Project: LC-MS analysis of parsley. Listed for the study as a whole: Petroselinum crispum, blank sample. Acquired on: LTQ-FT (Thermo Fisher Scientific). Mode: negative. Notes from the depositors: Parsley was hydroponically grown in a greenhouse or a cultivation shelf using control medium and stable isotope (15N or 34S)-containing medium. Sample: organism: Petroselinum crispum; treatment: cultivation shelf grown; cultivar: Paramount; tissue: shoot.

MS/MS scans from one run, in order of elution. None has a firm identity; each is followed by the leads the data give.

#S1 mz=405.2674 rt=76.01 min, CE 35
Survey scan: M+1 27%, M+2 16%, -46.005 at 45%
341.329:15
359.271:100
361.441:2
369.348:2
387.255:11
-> Tentative formulas, best first: C23H38N2O2P-, score 0.09.

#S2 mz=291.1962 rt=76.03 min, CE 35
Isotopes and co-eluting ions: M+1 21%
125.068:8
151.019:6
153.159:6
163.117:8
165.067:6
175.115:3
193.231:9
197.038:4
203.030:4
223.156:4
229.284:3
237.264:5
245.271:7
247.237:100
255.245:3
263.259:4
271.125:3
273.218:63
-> Best ion formula, uncertain: C18H27O3-. This ion alone may not settle the call. Some main peaks are unassigned, so the spectrum may be mixed.

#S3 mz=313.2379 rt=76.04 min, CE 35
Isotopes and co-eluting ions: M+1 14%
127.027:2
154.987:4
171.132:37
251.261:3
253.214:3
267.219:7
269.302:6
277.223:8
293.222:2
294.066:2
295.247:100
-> Best ion formula, uncertain: C18H33O4-. This scan alone may not settle the call. Some main peaks are unassigned, so the spectrum may be mixed.

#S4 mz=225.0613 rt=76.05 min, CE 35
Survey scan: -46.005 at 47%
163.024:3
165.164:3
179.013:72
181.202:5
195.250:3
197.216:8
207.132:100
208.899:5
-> The ion is C7H13O8-. This scan alone may not settle the call. Some main peaks are unassigned, so the spectrum may be mixed.

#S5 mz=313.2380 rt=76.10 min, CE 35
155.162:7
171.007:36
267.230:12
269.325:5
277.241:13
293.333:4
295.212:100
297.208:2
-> Best ion formula, uncertain: C18H33O4-. Some main peaks are unassigned, so the spectrum may be mixed.

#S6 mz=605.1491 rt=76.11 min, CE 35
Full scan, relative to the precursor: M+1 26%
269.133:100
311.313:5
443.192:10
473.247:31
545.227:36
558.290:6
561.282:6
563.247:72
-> The ion is C28H29O15-. This scan alone may not settle the call. Some main peaks are unassigned, so the spectrum may be mixed.

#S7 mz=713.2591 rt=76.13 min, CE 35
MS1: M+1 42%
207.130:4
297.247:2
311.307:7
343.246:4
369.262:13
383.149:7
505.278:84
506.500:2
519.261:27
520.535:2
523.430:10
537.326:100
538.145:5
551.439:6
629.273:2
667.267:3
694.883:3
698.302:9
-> The ion is C40H41O12-. This scan alone may not settle the call.

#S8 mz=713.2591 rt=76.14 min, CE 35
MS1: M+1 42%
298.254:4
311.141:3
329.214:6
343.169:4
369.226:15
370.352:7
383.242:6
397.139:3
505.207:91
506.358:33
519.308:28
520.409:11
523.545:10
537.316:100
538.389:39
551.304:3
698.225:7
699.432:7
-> The ion is C40H41O12-. This scan alone may not settle the call. Some main peaks are unassigned, so the spectrum may be mixed.

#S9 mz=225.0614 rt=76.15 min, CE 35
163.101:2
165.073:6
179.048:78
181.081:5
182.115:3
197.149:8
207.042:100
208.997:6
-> Best ion formula, uncertain: C7H13O8-. Some main peaks are unassigned, so the spectrum may be mixed. The spectrum may be mixed.

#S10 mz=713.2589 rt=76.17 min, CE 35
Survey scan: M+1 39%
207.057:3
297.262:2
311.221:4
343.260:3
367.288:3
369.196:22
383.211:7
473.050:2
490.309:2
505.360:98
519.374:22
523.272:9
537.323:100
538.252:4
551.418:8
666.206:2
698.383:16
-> The ion is C40H41O12-. This scan alone may not settle the call. Some main peaks are unassigned, so the spectrum may be mixed.

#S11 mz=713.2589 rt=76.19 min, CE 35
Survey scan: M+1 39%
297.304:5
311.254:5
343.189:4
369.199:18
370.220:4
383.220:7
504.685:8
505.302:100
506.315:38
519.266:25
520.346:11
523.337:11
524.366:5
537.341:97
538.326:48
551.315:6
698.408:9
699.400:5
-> The ion is C40H41O12-. This scan alone may not settle the call. Some main peaks are unassigned, so the spectrum may be mixed.

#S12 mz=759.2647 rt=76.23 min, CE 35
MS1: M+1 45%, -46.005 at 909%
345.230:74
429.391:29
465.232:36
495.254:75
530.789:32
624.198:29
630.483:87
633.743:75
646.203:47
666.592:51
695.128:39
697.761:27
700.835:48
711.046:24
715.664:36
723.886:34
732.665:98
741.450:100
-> Best ion formula, uncertain: C41H43O14-. This ion alone may not settle the call. Some main peaks are unassigned, so the spectrum may be mixed.

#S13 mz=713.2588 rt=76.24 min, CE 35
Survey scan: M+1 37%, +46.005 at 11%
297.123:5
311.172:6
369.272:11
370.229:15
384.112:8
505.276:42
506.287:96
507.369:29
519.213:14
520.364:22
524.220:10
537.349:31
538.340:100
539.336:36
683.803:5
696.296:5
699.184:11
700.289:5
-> The ion is C40H41O12-. This scan alone may not settle the call. Some main peaks are unassigned, so the spectrum may be mixed.

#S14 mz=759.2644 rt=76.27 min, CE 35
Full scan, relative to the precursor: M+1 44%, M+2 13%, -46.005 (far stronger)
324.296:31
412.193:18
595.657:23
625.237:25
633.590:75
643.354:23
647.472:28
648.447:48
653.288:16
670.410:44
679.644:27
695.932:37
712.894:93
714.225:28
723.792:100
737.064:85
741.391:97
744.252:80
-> Best ion formula, uncertain: C41H43O14-. This ion alone may not settle the call. Some main peaks are unassigned, so the spectrum may be mixed.

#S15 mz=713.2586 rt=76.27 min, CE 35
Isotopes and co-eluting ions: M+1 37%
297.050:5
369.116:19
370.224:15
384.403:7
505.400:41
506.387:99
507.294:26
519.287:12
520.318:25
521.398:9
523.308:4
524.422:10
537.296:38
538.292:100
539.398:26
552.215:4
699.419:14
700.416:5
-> The ion is C40H41O12-. This scan alone may not settle the call.

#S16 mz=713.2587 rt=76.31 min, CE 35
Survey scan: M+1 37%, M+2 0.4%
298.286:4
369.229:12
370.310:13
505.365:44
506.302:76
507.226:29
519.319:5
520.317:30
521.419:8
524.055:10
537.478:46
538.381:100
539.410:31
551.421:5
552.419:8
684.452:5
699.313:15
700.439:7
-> The ion is C40H41O12-. This scan alone may not settle the call. Some main peaks are unassigned, so the spectrum may be mixed.

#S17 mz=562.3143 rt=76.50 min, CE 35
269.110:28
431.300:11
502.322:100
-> Best ion formula, uncertain: C27H49NO9P-. This scan alone may not settle the call. Some main peaks are unassigned, so the spectrum may be mixed. The spectrum may be mixed.

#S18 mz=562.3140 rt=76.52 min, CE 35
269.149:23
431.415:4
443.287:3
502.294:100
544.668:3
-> Best ion formula, uncertain: C27H49NO9P-. This scan alone may not settle the call. The spectrum may be mixed.
Peak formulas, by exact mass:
- m/z 502.294 C25H45NO7P- (loss of C2H4O2)

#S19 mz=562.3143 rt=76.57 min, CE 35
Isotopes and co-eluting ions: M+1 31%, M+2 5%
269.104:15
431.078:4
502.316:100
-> Best ion formula, uncertain: C27H49NO9P-. This scan alone may not settle the call.

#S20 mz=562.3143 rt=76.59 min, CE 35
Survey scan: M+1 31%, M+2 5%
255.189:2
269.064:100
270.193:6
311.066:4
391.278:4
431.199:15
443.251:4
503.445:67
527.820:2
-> Best ion formula, uncertain: C27H49NO9P-. This scan alone may not settle the call. Some main peaks are unassigned, so the spectrum may be mixed.

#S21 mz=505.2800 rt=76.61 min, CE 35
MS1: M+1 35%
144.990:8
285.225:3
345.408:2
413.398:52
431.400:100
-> The ion is C28H41O8-. This scan alone may not settle the call. Some main peaks are unassigned, so the spectrum may be mixed.

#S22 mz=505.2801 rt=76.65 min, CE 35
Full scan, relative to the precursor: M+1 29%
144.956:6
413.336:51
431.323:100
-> The ion is C28H41O8-. This scan alone may not settle the call. Some main peaks are unassigned, so the spectrum may be mixed.

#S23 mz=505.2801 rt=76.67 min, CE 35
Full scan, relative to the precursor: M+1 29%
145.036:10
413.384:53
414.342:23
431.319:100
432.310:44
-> The ion is C28H41O8-. This scan alone may not settle the call. Some main peaks are unassigned, so the spectrum may be mixed.

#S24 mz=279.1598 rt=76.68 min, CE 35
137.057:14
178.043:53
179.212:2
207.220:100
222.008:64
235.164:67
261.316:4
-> Best ion formula, uncertain: C16H23O4-. Some main peaks are unassigned, so the spectrum may be mixed.

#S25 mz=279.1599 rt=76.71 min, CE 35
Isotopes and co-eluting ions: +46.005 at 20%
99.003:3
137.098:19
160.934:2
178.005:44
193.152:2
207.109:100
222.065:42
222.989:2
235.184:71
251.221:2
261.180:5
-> Best ion formula, uncertain: C16H23O4-. Some main peaks are unassigned, so the spectrum may be mixed.
